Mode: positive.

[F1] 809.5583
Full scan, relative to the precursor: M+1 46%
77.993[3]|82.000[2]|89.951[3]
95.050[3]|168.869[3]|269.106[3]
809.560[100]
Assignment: Composition C40H82NaO14+; not identified further. Another ion of the same compound would help confirm this. tR 650 s. Collision energy 60.

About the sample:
Sample origin: Rattus norvegicus
MS platform: Thermo Q Exactive Orbitrap
Time: 2 weeks
Health: CCl4-induced liver fibrosis
Treatment: normal saline (CCl4 model control)
Material: feces
This injection: chromatography: Reversed phase; ACQUITY UPLC HSS T3 (100 x 2.1mm, 1.8um); sample source: normal saline
Project: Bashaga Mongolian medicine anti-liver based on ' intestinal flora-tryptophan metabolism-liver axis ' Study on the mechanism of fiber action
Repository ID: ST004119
